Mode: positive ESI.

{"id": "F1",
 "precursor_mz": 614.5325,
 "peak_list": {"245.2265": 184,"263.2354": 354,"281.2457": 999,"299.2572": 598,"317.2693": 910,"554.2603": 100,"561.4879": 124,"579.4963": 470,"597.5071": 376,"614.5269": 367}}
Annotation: Ion formula C36H72NO6+; adduct and structure open. Elutes at 2.9 min.
Annotated peaks: 245.2265 C18H29+; 299.2572 C18H35O3+; 317.2693 C18H37O4+; 561.4879 C36H65O4+ (2 H2O + NH3 lost); 579.4963 C36H67O5+ (H2O + NH3 lost); 597.5071 C36H69O6+ (NH3 lost)

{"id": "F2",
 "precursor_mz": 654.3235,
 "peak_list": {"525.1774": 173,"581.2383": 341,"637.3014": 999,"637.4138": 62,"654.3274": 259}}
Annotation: Tentative composition C33H54NO8P2+. A better scan would help confirm this. Elutes at 4.5 min.

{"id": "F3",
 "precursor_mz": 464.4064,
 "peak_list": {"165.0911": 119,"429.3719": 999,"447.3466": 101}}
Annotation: Likely formula C29H50O3 ([M+NH4]+, ion C29H54NO3+). Elutes at 5.6 min.
Structure candidates for C29H50O3 [M+NH4]+, most likely first: Tocopherylquinone, CC1=C(C)C(=O)C(CCC(C)(O)CCCC(C)CCCC(C)CCCC(C)C)=C(C)C1=O 0.30; Cc1c(C)c2c(c(C)c1O)CCC(C)(CCCC(C)CCCC(C)CCCC(C)(C)O)O2 0.17; Cc1c(O)c(C)c2c(c1CO)OC(C)(CCCC(C)CCCC(C)CCCC(C)C)CC2 0.16; CCCCCCCCCCCCCCCCC(C)(O)CCC1=C(C)C(=O)C(C)=C(C)C1=O 0.08; none of these 0.29
Annotated peaks: 165.0911 C10H13O2+; 429.3719 C29H49O2+ (H2O + NH3 lost)

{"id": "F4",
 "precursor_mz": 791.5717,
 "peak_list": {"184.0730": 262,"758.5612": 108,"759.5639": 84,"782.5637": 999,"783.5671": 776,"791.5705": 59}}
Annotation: Tentative composition C46H81NO7P+. The selected precursor is its M+1 isotope peak. Elutes at 6.4 min.

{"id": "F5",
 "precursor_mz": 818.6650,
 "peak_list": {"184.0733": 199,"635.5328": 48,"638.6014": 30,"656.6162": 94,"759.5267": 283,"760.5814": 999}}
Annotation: Ion formula C46H92NO10+; adduct and structure open. Elutes at 7.6 min.

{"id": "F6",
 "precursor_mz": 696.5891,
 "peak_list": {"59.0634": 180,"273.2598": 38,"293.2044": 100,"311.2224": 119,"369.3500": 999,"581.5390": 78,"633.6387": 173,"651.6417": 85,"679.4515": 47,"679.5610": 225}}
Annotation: Tentative composition C45H78NO4+. Another ion of the same compound would help confirm this. Elutes at 8.9 min.
Annotated peaks: 311.2224 C18H31O4+; 369.3500 C27H45+

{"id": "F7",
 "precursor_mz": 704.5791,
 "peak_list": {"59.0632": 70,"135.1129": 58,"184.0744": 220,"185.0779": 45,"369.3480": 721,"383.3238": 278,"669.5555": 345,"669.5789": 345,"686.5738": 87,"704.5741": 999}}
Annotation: Precursor loses H2O to 686.5738. Low-mass fragments fit 135.1129 C5H15N2O2+. No confident formula. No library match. Elutes at 9.1 min.

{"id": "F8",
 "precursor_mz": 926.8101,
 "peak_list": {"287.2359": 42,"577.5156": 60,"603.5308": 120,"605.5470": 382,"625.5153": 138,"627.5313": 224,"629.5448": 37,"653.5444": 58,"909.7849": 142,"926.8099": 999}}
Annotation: Tentative composition C59H106NO6+. The selected precursor is its M+2 isotope peak. Elutes at 10.6 min.

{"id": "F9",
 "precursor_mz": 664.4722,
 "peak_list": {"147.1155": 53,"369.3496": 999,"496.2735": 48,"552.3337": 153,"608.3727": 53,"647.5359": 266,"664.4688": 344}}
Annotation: Ranked ion formulas (unconfirmed): C38H66NO8+ 0.09. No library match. Elutes at 10.8 min.

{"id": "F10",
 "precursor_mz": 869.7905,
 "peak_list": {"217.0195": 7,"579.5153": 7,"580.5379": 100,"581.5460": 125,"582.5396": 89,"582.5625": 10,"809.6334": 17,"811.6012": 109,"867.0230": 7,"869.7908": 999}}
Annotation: Ion formula C55H106NaO5+; adduct and structure open. Another ion of the same compound would help confirm this. Elutes at 11.3 min.

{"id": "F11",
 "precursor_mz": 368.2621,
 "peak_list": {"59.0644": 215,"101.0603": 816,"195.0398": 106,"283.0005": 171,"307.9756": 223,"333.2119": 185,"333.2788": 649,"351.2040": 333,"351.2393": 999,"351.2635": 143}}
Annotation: Precursor loses NH3 to 351.2393. Low-mass fragments fit 101.0603 C5H9O2+. No confident formula. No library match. Elutes at 17.6 min.

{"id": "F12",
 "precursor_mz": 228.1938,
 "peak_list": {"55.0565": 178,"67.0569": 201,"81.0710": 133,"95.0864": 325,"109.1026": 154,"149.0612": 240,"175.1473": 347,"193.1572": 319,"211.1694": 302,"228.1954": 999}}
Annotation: Ion formula C13H26NO2+; adduct and structure open. Elutes at 19.1 min.

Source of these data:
Species: Homo sapiens
This injection: method: positive mode; time: 3 months; treatment: aromatase inhibitor therapy; clinical group: no significant arthralgia, stayed on therapy; material: serum
Dataset: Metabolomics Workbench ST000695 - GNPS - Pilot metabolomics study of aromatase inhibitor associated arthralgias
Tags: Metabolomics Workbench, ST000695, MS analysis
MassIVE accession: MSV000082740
